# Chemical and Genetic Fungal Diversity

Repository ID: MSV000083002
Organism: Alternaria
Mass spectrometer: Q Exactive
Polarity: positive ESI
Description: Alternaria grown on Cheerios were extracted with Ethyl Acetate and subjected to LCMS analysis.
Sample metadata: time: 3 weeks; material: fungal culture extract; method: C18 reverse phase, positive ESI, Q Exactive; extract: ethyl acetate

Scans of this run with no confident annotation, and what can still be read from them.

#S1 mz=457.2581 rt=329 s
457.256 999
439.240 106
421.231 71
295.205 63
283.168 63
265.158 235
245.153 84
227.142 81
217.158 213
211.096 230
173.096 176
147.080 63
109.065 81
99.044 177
Tentative composition C27H37O6+. Confidence 0.78.
Assigned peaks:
  99.044 C5H7O2+
  109.065 C7H9O+
  147.080 C10H11O+
  173.096 C12H13O+
  211.096 C11H15O4+
  217.158 C15H21O+
  227.142 C16H19O+
  245.153 C16H21O2+
  265.158 C19H21O+
  283.168 C19H23O2+
  295.205 C21H27O+
  457.256 C27H37O6+ precursor

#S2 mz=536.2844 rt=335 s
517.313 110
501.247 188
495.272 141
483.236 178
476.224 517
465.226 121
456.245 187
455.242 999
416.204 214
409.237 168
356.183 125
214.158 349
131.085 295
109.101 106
Tentative composition C28H42NO9+. Confidence 0.84.
Assigned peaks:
  109.101 C8H13+
  131.085 C10H11+
  214.158 C15H20N+
  356.183 C18H28O7+•
  409.237 C26H33O4+
  416.204 C20H32O9+•
  455.242 C27H35O6+ (loss of CH7NO3)
  465.226 C28H33O6+ (loss of H9NO3)
  483.236 C28H35O7+ (loss of 2 H2O + NH3)
  501.247 C28H37O8+ (loss of H2O + NH3)

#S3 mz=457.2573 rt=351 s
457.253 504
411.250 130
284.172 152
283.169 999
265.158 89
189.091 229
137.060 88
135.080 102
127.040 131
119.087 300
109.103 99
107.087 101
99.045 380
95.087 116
By mass alone: 137.060 C8H9O2+, 135.080 C9H11O+.

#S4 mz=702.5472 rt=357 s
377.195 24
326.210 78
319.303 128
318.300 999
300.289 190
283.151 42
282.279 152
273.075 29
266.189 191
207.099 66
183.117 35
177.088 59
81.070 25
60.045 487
Tentative formulas, best first: C37H77NNaO9+, score 0.08. By mass alone: 60.045 C2H6NO+.

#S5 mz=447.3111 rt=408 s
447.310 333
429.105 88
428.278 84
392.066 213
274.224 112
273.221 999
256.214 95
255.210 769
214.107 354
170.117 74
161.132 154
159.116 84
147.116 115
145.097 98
Likely formula C27H42O5 ([M+H]+, ion C27H43O5+). This scan alone may not settle the call. Confidence 0.74.
Candidates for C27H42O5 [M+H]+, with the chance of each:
  CC1COC2(OC3CC4C5CCC6CC(O)CCC6(C)C5CCC4(C)C3C2C)C(O)C1=O: 0.07
  CC1C2C(CC3C4CCC5CC(O)CCC5(C)C4CCC32C)OC12CCC(C(=O)O)CO2 (in silico): 0.05
  something else: 0.88
Assigned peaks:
  147.116 C11H15+
  159.116 C12H15+
  161.132 C12H17+
  255.210 C19H27+
  273.221 C19H29O+
  447.310 C27H43O5+ precursor

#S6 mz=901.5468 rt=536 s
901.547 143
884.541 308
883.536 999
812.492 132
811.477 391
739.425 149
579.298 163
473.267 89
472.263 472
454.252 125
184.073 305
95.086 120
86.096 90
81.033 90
Mass differences fit H2O to 883.536. By mass alone: 95.086 C7H11+, 86.096 C5H12N+, 81.033 C5H5O+.

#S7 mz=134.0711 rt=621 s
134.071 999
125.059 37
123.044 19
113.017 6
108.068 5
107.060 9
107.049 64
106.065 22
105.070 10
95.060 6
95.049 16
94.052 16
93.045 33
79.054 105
The ion is C7H8N3+.
